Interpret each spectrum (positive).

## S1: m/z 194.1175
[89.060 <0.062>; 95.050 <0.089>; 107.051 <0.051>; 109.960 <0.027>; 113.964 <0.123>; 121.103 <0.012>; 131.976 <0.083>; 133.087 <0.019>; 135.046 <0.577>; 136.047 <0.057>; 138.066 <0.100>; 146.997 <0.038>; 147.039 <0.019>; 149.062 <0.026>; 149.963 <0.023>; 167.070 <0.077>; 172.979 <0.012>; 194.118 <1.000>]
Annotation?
Composition C11H16NO2+; not identified further. RT 4.9 min.

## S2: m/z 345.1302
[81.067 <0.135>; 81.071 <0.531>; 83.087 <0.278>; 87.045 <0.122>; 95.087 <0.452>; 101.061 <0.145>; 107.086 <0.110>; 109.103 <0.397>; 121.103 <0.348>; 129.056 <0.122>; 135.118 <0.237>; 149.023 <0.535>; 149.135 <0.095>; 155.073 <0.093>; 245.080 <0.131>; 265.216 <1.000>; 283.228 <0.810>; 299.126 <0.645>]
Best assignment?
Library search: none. No confident formula. Losses from the precursor: CH2O2 to 299.126. By mass alone: 135.118 C10H15+, 107.086 C8H11+. RT 5.1 min.

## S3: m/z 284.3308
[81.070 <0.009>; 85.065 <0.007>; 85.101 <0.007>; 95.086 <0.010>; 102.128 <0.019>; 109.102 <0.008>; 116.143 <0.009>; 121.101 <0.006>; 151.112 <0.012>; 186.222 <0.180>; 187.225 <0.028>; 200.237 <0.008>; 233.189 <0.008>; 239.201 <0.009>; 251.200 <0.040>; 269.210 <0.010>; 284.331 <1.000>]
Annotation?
Tentative composition C19H42N+. Likely class: Organonitrogen compounds. (p = 0.77). RT 5.1 min.
Peak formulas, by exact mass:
  284.331 C19H42N+ (precursor)
  186.222 C12H28N+ (loss of C7H14)
  116.143 C7H18N+ (loss of C12H24)
  102.128 C6H16N+ (loss of C13H26)

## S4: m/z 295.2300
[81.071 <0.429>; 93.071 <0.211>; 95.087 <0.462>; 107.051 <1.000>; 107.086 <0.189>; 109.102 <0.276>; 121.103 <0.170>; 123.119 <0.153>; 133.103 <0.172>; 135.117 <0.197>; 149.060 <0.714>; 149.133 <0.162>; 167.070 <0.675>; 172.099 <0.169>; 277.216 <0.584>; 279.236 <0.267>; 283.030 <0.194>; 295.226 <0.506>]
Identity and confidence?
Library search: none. No confident formula. By mass alone: 81.071 C6H9+. RT 5.1 min.

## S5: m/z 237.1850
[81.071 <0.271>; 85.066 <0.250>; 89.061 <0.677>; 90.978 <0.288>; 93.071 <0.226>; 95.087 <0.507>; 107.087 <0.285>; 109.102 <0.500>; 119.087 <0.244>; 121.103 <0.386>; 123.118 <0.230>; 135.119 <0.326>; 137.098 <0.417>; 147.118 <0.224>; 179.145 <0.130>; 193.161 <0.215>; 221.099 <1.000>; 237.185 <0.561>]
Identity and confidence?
Likely formula C15H24O2 ([M+H]+, ion C15H25O2+). RT 5.0 min.

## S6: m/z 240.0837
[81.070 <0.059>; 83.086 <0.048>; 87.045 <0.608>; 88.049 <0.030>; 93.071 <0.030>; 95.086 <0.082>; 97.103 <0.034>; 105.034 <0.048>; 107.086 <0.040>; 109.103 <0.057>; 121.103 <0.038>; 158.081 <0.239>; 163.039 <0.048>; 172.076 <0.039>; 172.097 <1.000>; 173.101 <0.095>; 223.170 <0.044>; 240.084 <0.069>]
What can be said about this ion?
Likely formula C9H15NO5 ([M+Na]+, ion C9H15NNaO5+). Another ion of the same compound would help confirm this. (p = 0.86). RT 5.0 min.
Peak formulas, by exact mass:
  240.084 C9H15NNaO5+ (precursor)
  172.097 C8H14NO3+ (loss of CHNaO2)
  163.039 C9H7O3+ (loss of H8NNaO2)
  158.081 C7H12NO3+ (loss of C2H3NaO2)
  107.086 C8H11+ (loss of CH4NNaO5)
  105.034 C7H5O+ (loss of C2H10NNaO4)
  95.086 C7H11+ (loss of C2H4NNaO5)
  87.045 C4H7O2+ (loss of C5H8NNaO3)
  83.086 C6H11+ (loss of C3H4NNaO5)
  81.070 C6H9+ (loss of C3H6NNaO5)

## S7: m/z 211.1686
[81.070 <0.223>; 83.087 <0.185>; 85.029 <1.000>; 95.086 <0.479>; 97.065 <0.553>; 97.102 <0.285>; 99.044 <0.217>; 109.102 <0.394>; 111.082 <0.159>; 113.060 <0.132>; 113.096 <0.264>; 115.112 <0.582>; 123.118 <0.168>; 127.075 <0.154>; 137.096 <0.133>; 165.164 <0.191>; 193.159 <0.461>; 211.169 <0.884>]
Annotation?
Likely formula C13H22O2 ([M+H]+, ion C13H23O2+). (p = 0.77). RT 5.1 min.
Peak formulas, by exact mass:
  211.169 C13H23O2+ (precursor)
  193.159 C13H21O+ (loss of H2O)
  165.164 C12H21+ (loss of CH2O2)
  137.096 C9H13O+ (loss of C4H10O)
  127.075 C7H11O2+ (loss of C6H12)
  115.112 C7H15O+ (loss of C6H8O)
  113.096 C7H13O+ (loss of C6H10O)
  113.060 C6H9O2+ (loss of C7H14)
  109.102 C8H13+ (loss of C5H10O2)
  99.044 C5H7O2+ (loss of C8H16)
  97.102 C7H13+ (loss of C6H10O2)
  97.065 C6H9O+ (loss of C7H14O)
  95.086 C7H11+ (loss of C6H12O2)
  85.029 C4H5O2+ (loss of C9H18)
  81.070 C6H9+ (loss of C7H14O2)

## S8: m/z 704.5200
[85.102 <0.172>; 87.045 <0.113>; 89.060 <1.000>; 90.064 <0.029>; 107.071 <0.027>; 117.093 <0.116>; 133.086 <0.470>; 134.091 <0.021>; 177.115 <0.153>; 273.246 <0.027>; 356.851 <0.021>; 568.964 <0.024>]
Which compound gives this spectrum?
Likely formula C38H71O8P ([M+NH4]+, ion C38H75NO8P+). This scan alone may not settle the call. (p = 0.80). RT 5.2 min.
Peak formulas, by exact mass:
  85.102 C6H13+
Chance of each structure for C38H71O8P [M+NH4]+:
  CCCCCC=CCC=CCCCCCCCC(=O)OC(COC(=O)CCCCCCCCCCCCCCC)COP(=O)(O)OC (0.30)
  CCCCCC=CCC=CCCCCCCCC(=O)OCC(COP(=O)(O)OC)OC(=O)CCCCCCCCCCCCCCC (in silico) (0.03)
  not listed (0.67)

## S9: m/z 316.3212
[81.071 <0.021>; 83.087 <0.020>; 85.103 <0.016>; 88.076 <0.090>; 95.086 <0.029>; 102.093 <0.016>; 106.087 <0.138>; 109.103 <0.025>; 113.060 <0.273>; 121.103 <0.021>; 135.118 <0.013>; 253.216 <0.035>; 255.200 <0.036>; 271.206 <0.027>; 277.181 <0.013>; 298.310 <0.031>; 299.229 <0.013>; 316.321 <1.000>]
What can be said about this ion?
Composition C19H42NO2+; not identified further. RT 5.1 min.

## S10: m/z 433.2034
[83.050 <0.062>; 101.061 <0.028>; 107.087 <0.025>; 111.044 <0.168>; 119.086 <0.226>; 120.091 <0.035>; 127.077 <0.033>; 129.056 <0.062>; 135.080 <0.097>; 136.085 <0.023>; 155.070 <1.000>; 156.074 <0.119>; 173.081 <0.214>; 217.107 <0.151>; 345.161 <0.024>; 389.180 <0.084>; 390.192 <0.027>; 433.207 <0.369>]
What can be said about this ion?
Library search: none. No confident formula. By mass alone: 119.086 C9H11+, 111.044 C6H7O2+, 83.050 C5H7O+. RT 4.9 min.

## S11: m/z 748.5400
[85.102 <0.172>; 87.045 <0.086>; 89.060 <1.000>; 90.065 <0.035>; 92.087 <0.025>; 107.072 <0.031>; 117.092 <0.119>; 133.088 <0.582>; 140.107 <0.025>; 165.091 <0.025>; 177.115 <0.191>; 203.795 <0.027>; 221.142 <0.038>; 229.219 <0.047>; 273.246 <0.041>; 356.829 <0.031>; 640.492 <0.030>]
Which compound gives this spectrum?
Likely formula C36H74O14 ([M+NH4]+, ion C36H78NO14+). This scan alone may not settle the call. (p = 0.73). RT 5.2 min.
Peak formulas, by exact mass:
  177.115 C11H15NO+•
  117.092 C6H13O2+
  89.060 C4H9O2+
  87.045 C4H7O2+
  85.102 C6H13+
Chance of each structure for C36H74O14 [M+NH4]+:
  CCCCCCCCCCOCCOCCOCCOCCOCCOCCOCCOCCOCCOCCOCCOCCOCCO (0.35)
  not listed (0.65)

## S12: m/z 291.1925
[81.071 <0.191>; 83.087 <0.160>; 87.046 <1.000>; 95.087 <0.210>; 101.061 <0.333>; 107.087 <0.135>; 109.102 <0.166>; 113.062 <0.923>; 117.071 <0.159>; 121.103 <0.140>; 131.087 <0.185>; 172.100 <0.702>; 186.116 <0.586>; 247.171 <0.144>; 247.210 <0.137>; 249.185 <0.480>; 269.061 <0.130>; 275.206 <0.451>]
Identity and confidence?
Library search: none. No confident formula. RT 5.2 min.

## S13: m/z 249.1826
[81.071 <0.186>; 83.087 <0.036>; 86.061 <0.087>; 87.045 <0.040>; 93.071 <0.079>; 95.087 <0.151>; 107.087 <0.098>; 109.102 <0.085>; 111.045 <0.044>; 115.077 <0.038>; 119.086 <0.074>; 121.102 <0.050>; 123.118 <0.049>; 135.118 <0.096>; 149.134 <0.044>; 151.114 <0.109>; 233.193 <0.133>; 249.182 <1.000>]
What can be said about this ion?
Composition C14H26NaO2+; not identified further. Another ion of the same compound would help confirm this. RT 5.2 min.

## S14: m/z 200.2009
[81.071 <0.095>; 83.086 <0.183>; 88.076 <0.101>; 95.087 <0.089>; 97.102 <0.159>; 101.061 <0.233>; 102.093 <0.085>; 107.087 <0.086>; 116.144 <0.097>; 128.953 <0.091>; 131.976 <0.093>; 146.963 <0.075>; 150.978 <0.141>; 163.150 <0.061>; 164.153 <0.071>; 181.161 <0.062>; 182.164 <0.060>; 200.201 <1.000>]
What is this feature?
Likely formula C12H25NO ([M+H]+, ion C12H26NO+). RT 5.1 min.

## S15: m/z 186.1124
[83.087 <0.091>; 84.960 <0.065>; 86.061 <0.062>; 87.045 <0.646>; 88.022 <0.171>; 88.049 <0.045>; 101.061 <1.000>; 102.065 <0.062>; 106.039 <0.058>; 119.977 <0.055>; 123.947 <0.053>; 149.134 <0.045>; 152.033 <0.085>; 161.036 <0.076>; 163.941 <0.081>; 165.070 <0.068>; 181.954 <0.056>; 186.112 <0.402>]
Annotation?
Composition C9H16NO3+; not identified further. RT 4.9 min.

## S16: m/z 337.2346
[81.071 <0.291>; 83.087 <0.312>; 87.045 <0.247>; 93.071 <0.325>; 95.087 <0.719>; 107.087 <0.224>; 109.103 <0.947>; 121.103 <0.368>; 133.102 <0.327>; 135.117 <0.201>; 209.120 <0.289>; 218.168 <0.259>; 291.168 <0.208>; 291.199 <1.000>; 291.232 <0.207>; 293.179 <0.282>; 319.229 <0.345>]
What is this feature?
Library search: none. No confident formula. By mass alone: 135.117 C10H15+, 133.102 C10H13+, 107.087 C8H11+. RT 5.1 min.

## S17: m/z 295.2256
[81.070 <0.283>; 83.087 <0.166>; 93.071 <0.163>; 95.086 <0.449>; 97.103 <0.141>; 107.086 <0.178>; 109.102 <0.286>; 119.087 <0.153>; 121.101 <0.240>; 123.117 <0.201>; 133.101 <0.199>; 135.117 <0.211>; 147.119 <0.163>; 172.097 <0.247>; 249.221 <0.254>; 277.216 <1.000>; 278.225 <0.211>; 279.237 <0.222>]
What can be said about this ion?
Composition C18H31O3+; not identified further. RT 5.2 min.

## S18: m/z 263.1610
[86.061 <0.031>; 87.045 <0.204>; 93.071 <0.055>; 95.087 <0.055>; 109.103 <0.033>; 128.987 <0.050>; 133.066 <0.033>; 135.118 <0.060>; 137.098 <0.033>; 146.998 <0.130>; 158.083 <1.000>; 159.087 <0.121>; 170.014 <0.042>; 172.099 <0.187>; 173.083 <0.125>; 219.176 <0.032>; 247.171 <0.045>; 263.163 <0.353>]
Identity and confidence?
Tentative composition C11H23N2O5+. This scan alone may not settle the call. RT 5.0 min.

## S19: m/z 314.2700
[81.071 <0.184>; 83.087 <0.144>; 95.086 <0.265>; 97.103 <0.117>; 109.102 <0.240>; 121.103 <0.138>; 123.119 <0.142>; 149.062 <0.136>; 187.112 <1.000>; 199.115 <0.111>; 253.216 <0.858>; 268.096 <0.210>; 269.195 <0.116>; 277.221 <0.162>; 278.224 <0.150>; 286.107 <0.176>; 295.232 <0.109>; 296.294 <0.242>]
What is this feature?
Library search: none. No confident formula. By mass alone: 109.102 C8H13+, 95.086 C7H11+. RT 5.2 min.

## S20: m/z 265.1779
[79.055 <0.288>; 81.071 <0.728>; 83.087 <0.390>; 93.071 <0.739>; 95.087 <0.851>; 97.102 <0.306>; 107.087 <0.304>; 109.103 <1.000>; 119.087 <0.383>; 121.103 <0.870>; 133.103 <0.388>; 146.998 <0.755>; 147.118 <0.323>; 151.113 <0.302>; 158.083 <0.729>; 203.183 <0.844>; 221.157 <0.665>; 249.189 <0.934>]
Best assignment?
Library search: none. No confident formula. RT 5.0 min.

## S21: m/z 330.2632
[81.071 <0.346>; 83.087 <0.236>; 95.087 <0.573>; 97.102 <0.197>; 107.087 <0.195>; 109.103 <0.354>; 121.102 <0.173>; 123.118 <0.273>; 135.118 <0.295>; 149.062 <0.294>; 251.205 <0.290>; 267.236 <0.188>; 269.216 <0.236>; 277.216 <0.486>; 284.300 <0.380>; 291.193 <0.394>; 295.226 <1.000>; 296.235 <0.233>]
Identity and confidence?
Tentative composition C18H36NO4+. RT 5.1 min.

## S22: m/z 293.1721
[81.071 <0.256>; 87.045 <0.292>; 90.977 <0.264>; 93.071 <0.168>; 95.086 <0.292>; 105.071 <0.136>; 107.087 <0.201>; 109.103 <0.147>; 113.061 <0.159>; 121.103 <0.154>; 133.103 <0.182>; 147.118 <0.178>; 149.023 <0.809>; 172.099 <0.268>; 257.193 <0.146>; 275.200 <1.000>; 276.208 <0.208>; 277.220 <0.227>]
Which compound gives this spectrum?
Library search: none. No confident formula. By mass alone: 95.086 C7H11+, 87.045 C4H7O2+, 81.071 C6H9+. RT 5.0 min.

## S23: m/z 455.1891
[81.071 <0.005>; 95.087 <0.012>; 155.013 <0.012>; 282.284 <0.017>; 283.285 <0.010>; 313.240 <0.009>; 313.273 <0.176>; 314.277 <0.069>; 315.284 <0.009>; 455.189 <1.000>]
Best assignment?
Composition C20H32NaO10+; not identified further. Another ion of the same compound would help confirm this. RT 5.2 min.

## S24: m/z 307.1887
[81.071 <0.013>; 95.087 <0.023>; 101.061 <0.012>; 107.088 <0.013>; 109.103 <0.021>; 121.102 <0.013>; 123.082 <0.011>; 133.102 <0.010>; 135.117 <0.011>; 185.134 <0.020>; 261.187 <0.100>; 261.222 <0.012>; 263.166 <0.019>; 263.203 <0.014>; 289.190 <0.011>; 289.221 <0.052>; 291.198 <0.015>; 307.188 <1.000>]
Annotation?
Tentative composition C16H28NaO4+. This scan alone may not settle the call. RT 5.1 min.

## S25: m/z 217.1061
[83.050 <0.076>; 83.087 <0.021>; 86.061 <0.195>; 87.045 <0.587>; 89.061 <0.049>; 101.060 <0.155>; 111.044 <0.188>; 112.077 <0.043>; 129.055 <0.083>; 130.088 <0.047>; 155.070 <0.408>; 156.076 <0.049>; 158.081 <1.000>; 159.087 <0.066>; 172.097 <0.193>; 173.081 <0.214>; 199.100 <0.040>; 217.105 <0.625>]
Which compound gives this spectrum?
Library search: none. No confident formula. By mass alone: 129.055 C6H9O3+, 111.044 C6H7O2+, 101.060 C5H9O2+, 87.045 C4H7O2+, 86.061 C4H8NO+, 83.050 C5H7O+. RT 5.1 min.

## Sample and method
Organism: Zea mays
Instrument: Q-Exactive
Method: Q-Exactive LC-MS/MS
Project: 3D-Maize I
Tags: Maize, Metabolomics, LC-MS/MS
MassIVE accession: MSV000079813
